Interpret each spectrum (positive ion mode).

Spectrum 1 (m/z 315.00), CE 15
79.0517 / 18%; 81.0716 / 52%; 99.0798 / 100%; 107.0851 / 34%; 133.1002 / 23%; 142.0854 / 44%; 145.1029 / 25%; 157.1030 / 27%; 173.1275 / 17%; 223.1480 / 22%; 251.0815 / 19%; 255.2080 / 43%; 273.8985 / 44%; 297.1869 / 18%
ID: Formula: undetermined. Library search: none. Elutes at 7.4 min.

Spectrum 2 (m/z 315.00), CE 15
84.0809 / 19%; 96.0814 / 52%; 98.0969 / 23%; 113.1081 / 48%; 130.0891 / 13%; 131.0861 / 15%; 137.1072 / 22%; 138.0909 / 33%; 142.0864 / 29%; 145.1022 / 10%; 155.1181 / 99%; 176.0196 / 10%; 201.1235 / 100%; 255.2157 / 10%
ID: Formula: undetermined. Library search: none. Elutes at 7.3 min.

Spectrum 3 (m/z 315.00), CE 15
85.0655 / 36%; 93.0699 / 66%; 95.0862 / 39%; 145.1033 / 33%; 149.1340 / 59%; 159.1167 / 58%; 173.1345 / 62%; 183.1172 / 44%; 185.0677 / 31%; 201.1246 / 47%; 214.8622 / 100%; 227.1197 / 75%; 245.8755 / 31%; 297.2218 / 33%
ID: Formula: undetermined. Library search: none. Elutes at 8.1 min.

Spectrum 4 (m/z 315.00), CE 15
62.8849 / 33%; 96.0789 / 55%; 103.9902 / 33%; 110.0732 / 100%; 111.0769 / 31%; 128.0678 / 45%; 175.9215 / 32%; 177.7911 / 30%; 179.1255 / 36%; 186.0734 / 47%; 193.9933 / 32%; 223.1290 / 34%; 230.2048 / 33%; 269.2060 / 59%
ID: Formula: undetermined. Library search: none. Elutes at 5.7 min.

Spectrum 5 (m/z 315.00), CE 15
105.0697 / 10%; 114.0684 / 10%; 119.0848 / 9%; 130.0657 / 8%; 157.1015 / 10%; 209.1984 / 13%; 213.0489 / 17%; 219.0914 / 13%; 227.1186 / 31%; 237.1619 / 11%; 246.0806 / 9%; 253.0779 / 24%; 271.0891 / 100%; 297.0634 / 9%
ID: Formula: undetermined. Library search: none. Elutes at 6.8 min.

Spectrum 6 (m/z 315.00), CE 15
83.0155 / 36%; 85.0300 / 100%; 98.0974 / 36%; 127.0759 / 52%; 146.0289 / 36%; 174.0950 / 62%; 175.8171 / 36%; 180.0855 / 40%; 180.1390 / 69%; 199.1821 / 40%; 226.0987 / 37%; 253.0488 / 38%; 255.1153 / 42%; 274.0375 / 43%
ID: Formula: undetermined. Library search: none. Elutes at 6.1 min.

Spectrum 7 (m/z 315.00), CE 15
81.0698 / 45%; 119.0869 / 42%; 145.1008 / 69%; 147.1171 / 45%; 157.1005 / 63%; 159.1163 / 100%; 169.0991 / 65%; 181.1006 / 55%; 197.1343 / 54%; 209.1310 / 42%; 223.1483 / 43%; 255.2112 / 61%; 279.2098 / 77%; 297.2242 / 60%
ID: Formula: undetermined. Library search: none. Elutes at 8.5 min.

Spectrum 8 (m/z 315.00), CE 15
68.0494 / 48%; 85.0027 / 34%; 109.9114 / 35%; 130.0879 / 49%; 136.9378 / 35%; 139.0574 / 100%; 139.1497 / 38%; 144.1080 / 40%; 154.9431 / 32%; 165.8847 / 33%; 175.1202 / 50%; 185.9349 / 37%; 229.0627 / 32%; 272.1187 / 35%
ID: Formula: undetermined. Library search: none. Elutes at 4.9 min.

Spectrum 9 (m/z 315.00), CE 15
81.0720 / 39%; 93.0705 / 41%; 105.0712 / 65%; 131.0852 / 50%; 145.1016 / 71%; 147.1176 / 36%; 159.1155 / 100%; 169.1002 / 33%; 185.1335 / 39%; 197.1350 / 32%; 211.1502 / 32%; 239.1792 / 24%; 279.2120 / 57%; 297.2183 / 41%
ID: Formula: undetermined. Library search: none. Elutes at 8.5 min.

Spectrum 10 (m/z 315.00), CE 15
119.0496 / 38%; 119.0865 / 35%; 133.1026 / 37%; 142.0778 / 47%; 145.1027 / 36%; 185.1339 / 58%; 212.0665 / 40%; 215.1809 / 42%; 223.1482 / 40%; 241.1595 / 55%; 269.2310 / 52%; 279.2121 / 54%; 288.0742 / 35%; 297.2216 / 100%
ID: Formula: undetermined. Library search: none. Elutes at 8.4 min.

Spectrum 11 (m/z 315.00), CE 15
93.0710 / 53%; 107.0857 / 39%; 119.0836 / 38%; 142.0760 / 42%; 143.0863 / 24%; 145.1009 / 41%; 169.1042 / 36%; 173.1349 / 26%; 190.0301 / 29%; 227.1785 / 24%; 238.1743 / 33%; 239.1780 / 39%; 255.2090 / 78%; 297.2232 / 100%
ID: Formula: undetermined. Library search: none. Elutes at 7.7 min.

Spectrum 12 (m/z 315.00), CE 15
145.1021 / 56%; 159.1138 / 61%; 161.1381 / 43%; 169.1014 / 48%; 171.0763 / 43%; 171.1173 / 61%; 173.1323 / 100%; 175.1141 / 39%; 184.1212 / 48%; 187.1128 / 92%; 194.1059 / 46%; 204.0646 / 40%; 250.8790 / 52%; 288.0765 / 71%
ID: Formula: undetermined. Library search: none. Elutes at 8.4 min.

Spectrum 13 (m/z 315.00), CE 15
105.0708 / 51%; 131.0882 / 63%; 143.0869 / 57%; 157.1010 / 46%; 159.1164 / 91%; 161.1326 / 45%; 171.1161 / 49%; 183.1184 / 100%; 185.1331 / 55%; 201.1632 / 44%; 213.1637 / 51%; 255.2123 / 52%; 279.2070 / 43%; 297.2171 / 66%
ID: Formula: undetermined. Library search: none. Elutes at 8.5 min.

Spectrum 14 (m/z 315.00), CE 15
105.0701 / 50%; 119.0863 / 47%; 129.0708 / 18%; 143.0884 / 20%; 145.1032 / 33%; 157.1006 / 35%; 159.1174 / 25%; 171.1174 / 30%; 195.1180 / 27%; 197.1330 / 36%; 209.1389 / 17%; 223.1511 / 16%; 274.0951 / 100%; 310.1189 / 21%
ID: Formula: undetermined. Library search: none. Elutes at 8.3 min.

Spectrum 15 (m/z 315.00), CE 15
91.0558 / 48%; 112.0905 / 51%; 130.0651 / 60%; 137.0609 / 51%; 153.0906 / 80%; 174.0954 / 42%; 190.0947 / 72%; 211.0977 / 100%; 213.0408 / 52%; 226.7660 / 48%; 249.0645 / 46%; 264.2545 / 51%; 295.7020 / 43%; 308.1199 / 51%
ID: Formula: undetermined. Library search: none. Elutes at 6.1 min.

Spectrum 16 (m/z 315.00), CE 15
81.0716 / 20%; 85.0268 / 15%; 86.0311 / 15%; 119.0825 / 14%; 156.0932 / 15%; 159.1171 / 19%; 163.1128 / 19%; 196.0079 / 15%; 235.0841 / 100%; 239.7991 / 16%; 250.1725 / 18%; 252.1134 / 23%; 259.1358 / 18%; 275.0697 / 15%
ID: Formula: undetermined. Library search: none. Elutes at 7.5 min.

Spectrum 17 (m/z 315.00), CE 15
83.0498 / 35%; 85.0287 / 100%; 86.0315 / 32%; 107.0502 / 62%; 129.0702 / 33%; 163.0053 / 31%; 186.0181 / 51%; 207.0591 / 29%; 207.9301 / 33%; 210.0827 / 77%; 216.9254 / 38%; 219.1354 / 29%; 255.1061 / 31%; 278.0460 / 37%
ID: Formula: undetermined. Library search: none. Elutes at 5.5 min.

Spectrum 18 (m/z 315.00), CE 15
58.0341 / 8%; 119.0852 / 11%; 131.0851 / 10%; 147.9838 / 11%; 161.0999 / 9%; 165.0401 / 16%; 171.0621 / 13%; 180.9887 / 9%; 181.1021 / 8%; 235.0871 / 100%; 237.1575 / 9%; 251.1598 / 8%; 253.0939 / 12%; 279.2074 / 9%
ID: Formula: undetermined. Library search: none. Elutes at 7.1 min.

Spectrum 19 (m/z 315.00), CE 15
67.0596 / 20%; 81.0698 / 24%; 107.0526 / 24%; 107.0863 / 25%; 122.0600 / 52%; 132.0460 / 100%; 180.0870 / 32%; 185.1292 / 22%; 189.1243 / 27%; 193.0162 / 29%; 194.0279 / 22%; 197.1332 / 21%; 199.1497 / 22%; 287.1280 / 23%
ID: Formula: undetermined. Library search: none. Elutes at 6.6 min.

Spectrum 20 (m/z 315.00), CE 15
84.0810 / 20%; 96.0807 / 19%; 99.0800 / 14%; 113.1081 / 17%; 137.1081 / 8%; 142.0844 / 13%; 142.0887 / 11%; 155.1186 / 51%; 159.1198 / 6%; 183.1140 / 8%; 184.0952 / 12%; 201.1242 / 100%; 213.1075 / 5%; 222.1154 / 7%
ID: Formula: undetermined. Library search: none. Elutes at 7.3 min.

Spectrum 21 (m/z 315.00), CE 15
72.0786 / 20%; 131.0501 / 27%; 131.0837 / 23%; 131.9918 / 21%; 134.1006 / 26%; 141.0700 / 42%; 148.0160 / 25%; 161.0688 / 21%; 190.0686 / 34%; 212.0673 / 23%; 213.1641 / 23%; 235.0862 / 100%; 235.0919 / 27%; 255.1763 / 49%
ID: Formula: undetermined. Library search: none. Elutes at 7.5 min.

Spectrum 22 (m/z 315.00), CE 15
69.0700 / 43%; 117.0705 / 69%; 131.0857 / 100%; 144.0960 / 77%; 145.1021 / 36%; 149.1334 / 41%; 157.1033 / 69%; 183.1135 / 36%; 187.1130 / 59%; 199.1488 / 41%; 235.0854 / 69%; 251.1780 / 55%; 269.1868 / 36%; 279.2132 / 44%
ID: Formula: undetermined. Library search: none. Elutes at 8.6 min.

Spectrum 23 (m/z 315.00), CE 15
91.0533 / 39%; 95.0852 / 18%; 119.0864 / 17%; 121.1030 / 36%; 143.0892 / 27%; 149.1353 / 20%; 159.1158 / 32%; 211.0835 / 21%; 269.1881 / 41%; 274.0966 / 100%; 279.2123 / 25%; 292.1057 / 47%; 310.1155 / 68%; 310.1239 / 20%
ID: Formula: undetermined. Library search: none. Elutes at 8.3 min.

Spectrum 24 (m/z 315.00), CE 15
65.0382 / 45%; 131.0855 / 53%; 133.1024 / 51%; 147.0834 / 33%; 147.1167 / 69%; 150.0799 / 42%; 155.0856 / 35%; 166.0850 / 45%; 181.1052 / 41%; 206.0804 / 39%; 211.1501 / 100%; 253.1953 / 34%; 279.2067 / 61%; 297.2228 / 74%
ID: Formula: undetermined. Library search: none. Elutes at 7.6 min.

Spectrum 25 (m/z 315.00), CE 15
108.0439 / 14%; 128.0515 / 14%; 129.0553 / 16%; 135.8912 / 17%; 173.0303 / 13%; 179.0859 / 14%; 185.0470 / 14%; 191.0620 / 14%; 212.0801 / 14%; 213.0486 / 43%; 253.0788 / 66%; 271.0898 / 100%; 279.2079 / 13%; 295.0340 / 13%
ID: Formula: undetermined. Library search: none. Elutes at 6.8 min.

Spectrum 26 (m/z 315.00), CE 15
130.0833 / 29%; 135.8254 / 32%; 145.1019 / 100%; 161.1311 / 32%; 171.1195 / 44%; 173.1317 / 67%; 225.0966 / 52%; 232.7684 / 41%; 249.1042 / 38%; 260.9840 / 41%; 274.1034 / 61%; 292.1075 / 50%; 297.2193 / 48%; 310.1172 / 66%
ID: Formula: undetermined. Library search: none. Elutes at 8.4 min.

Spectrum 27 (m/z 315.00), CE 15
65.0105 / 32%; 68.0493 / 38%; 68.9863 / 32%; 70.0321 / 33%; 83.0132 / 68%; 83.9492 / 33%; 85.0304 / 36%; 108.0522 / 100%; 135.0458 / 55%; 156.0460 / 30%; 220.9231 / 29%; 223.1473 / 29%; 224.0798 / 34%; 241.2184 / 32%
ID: Formula: undetermined. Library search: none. Elutes at 5.9 min.

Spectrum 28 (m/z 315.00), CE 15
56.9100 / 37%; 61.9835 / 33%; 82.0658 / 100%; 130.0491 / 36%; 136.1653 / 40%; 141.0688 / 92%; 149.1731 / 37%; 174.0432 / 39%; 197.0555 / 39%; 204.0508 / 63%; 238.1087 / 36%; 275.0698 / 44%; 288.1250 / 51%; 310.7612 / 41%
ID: Formula: undetermined. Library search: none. Elutes at 5.8 min.

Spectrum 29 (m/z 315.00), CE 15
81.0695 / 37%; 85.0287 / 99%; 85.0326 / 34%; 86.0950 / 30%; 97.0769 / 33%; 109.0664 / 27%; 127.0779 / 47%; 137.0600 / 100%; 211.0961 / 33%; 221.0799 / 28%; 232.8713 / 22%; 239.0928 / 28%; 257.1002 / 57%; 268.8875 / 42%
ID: Formula: undetermined. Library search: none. Elutes at 6.0 min.

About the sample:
Instrument: Waters SYNAPT G2-S
